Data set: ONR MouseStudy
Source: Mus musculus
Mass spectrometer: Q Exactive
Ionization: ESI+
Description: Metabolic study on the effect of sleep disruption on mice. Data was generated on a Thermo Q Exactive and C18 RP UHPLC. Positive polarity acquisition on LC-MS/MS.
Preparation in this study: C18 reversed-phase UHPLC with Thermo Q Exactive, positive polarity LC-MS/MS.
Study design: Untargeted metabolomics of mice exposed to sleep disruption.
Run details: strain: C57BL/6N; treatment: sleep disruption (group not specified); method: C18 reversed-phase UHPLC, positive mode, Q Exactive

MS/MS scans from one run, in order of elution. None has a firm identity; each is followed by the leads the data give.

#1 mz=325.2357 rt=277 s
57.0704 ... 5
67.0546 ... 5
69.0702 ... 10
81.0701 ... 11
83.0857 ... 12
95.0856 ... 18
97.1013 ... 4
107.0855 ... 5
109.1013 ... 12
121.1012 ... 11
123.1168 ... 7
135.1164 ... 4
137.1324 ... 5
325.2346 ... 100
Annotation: Tentative composition C17H34NaO4+. (p = 0.76)

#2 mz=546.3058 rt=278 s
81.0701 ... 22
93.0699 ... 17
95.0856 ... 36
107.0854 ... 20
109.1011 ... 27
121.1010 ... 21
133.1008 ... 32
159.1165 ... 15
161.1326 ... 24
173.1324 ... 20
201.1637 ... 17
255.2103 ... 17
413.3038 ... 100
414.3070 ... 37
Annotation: Small ions: 161.1326 C12H17+, 109.1011 C8H13+, 107.0854 C8H11+, 95.0856 C7H11+, 81.0701 C6H9+.

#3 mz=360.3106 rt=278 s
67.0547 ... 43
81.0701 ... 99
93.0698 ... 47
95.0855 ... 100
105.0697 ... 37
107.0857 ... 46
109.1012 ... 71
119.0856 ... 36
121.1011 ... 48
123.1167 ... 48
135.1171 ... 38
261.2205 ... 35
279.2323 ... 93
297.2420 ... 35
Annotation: C20H42NO4+; most likely C20H38O4 as [M+NH4]+. No structure assigned. (p = 0.85)

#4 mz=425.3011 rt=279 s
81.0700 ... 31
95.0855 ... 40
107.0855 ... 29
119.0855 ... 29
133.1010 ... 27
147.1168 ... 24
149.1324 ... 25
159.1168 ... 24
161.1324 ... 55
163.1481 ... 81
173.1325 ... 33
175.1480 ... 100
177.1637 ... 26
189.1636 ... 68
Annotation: Small ions: 173.1325 C13H17+, 163.1481 C12H19+, 161.1324 C12H17+, 95.0855 C7H11+, 81.0700 C6H9+. Formula candidates: C23H41N2O5+ (100% of fragment height); C21H46O6P+ (100% of fragment height). If right, neutral C23H40N2O5, [M+H]+. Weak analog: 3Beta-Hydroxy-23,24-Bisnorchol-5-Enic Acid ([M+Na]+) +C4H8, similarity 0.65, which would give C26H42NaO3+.

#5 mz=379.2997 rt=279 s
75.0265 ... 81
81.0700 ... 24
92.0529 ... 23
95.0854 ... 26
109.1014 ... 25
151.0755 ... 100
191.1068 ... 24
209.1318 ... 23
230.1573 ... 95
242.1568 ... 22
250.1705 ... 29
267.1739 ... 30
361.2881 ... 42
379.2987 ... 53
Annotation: Neutral losses: H2O to 361.2881. The ion is C27H39O+. Another ion of the same compound would help confirm this.

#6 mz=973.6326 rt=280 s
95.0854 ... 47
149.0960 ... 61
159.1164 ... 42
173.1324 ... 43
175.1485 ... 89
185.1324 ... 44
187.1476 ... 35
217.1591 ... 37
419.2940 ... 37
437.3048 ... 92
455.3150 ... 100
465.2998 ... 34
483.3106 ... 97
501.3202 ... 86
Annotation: Small ions: 173.1324 C13H17+, 159.1164 C12H15+, 95.0854 C7H11+.

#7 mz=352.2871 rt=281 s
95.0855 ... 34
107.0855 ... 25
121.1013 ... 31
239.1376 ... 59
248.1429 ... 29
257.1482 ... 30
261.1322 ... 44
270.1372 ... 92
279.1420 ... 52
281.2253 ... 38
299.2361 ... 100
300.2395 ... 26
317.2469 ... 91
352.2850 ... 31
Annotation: C21H38NO3+; most likely C21H34O3 as [M+NH4]+. No structure assigned. (p = 0.86).
Chance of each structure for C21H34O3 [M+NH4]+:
CC(=O)C1CCC2C3CC(O)C4CC(O)CCC4(C)C3CCC12C, p=0.27
5alpha-pregnan-3alpha,11beta-diol-20-one, CC(=O)C1CCC2C3CCC4CC(O)CCC4(C)C3C(O)CC12C, p=0.20
3alpha,12alpha-Dihydroxy-5beta-pregnan-20-one, CC(=O)C1CCC2C3CCC4CC(O)CCC4(C)C3CC(O)C12C, p=0.10
CC(=O)C1CCC2C3CCC4CC(O)(O)CCC4(C)C3CCC12C, p=0.06
3beta,14beta-dihydroxy-5beta-pregnane-20-one, CC(=O)C1CCC2(O)C3CCC4CC(O)CCC4(C)C3CCC12C, p=0.05
something else, p=0.32

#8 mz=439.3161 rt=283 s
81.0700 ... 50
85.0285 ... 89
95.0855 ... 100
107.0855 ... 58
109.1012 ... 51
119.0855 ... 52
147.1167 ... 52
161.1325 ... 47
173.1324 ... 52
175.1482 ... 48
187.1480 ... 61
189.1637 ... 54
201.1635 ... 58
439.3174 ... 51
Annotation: Tentative composition C24H43N2O5+. Another ion of the same compound would help confirm this. (p = 0.79)

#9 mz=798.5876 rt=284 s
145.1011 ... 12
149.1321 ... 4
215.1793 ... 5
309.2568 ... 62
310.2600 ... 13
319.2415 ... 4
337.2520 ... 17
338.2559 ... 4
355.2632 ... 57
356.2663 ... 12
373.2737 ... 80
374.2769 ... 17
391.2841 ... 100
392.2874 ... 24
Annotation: [2M+NH4]+ of C24H38O4; probably 12-Ketolithocholic acid, CC(CCC(=O)O)C1CCC2C3CCC4CC(O)CCC4(C)C3CC(=O)C12C or a near isomer. Class: Steroids and steroid derivatives. Another ion of the same compound would help confirm this. (p = 0.78)

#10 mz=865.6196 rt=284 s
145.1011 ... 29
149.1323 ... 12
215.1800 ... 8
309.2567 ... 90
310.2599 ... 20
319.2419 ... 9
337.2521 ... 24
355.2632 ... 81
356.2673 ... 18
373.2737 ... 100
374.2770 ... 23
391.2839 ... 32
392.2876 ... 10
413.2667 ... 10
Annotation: Small ions: 149.1323 C11H17+, 145.1011 C11H13+.

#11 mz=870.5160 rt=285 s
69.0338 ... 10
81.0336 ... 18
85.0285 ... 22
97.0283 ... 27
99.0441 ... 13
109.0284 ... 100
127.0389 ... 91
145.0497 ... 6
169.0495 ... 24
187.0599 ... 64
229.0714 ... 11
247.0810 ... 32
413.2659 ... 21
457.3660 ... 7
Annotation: C45H76NO15+; most likely C45H72O15 as [M+NH4]+. No structure assigned. This scan alone may not settle the call. (p = 0.80)

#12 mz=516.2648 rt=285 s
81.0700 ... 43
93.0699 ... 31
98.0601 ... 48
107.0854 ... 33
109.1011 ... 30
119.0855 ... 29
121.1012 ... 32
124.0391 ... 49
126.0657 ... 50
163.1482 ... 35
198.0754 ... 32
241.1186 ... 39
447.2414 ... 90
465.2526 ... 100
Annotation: Small ions: 163.1482 C12H19+, 126.0657 C5H8N3O+, 107.0854 C8H11+, 98.0601 C5H8NO+, 81.0700 C6H9+.

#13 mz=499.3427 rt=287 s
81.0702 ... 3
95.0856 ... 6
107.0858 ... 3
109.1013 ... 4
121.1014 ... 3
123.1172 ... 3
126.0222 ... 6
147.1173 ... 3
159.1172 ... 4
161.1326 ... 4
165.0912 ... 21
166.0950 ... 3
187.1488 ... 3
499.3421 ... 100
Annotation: Tentative composition C31H47O5+. This scan alone may not settle the call. (p = 0.69)

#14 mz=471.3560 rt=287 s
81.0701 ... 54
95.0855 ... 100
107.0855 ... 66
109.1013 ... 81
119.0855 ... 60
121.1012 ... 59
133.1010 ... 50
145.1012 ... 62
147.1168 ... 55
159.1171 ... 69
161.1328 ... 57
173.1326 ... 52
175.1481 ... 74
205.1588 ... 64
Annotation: Tentative composition C22H52N2O6P+. Another ion of the same compound would help confirm this. (p = 0.56)

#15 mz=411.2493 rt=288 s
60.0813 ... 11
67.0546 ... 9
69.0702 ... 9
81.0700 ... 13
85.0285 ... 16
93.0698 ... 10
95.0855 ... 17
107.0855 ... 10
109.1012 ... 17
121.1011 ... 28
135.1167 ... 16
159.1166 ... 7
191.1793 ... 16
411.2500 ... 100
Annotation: Tentative composition C24H36NaO4+. This scan alone may not settle the call. (p = 0.72)

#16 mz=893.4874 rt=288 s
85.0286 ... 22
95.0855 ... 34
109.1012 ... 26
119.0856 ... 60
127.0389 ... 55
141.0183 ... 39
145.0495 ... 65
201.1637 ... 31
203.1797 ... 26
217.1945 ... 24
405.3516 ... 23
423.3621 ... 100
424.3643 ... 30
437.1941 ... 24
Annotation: Tentative composition C47H73O16+. (p = 0.72)

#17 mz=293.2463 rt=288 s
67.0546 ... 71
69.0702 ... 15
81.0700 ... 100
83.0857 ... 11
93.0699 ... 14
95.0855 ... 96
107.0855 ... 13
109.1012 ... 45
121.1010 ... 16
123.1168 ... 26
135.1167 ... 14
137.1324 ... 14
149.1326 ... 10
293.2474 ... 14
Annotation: A weak lead: FA 18:3 methyl ester, C19H32O2, [M+H]+. (p = 0.59)

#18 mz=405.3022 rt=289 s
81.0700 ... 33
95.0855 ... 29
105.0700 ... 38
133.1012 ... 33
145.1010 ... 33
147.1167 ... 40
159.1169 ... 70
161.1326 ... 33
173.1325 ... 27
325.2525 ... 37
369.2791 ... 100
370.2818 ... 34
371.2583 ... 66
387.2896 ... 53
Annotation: [M+H]+ of C25H40O4; probably COC(=O)CCC(C)C1CCC2C3CC(=O)C4CC(O)CCC4(C)C3CCC12C or a near isomer. Class: Steroids and steroid derivatives. (p = 0.87).
Chance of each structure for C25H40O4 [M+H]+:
COC(=O)CCC(C)C1CCC2C3CC(=O)C4CC(O)CCC4(C)C3CCC12C, p=0.17
COC(=O)CCC(C)C1CCC2C3C(=O)CC4CC(O)CCC4(C)C3CCC12C, p=0.11
COC(=O)CCC(C)C1CCC2C3CCC4CC(O)CCC4(C)C34OC4CC12C, p=0.06
COC(=O)CCC(C)C1CCC2C3CCC4COC(=O)CCC4(C)C3CCC12C, p=0.03
COC(=O)CCC(C)C1CCC2C3CCC4CC(=O)CCC4(C)C3CC(O)C12C, p=0.03
something else, p=0.60

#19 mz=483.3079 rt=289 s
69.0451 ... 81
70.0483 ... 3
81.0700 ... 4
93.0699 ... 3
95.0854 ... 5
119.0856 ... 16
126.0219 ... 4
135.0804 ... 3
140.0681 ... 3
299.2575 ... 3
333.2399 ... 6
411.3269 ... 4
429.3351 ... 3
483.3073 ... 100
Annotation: Tentative composition C28H44NaO5+. This scan alone may not settle the call.

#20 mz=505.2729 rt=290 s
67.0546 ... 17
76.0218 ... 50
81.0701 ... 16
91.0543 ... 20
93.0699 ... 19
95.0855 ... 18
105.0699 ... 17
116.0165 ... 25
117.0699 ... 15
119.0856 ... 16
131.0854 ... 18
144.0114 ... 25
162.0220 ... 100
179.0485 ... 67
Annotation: Tentative composition C27H41N2O5S+. (p = 0.64)

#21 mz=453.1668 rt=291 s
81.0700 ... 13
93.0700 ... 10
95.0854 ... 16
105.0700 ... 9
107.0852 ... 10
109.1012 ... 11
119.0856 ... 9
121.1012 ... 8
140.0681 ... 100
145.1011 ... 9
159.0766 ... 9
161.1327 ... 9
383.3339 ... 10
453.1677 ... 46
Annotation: Small ions: 109.1012 C8H13+, 107.0852 C8H11+, 95.0854 C7H11+, 93.0700 C7H9+, 81.0700 C6H9+.

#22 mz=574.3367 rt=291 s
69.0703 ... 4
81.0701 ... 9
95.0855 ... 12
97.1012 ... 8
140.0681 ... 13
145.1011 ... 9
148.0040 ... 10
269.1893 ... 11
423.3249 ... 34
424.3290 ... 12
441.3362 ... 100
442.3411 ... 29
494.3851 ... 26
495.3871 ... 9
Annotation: Small ions: 145.1011 C11H13+, 97.1012 C7H13+, 95.0855 C7H11+, 81.0701 C6H9+.

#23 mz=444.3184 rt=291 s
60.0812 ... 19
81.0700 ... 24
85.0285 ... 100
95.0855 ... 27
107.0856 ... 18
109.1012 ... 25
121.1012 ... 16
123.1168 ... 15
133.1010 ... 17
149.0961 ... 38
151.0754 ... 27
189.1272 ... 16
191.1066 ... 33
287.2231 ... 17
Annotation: Tentative composition C28H43O4+. The selected precursor is its M+1 isotope peak. (p = 0.57)

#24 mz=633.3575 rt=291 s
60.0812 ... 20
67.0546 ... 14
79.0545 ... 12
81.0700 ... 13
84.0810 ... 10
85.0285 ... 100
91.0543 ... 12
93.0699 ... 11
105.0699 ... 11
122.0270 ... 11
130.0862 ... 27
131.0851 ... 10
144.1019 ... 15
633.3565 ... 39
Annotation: Small ions: 91.0543 C7H7+, 85.0285 C4H5O2+, 81.0700 C6H9+, 67.0546 C5H7+, 60.0812 C3H10N+. Possible markers: 85.0285 (the acylcarnitine marker).

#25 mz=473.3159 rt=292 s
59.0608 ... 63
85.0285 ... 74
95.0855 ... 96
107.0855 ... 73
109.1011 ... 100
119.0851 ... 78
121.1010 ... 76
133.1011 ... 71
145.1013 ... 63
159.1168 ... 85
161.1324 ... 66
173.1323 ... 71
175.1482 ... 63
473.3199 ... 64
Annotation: Small ions: 159.1168 C12H15+, 119.0851 C9H11+, 109.1011 C8H13+, 95.0855 C7H11+, 85.0285 C4H5O2+. Formula candidates: C31H41N2O2+ (100% of fragment height).

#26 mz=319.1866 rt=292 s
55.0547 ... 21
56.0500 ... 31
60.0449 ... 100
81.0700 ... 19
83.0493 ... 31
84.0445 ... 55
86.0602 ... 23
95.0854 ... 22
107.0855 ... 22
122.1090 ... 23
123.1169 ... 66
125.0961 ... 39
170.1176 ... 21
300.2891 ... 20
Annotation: Tentative composition C17H28NaO4+. (p = 0.56)

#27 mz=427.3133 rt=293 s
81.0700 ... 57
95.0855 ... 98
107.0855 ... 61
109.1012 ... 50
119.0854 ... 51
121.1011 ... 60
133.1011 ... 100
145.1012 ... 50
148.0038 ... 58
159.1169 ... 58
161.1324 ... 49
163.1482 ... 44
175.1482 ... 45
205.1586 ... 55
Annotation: Small ions: 159.1169 C12H15+, 119.0854 C9H11+, 107.0855 C8H11+, 95.0855 C7H11+, 81.0700 C6H9+.

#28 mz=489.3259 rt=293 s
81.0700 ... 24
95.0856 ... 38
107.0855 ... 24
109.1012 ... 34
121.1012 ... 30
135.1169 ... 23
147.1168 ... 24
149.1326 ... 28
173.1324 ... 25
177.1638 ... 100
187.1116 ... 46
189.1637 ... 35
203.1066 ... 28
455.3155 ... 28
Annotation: Small ions: 173.1324 C13H17+, 149.1326 C11H17+, 109.1012 C8H13+, 95.0856 C7H11+, 81.0700 C6H9+.

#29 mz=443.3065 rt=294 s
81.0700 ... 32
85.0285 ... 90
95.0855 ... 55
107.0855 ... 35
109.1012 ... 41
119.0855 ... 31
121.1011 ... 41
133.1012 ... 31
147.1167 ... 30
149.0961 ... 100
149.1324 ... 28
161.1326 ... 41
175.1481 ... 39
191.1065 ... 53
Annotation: Small ions: 161.1326 C12H17+, 109.1012 C8H13+, 107.0855 C8H11+, 95.0855 C7H11+, 85.0285 C4H5O2+.
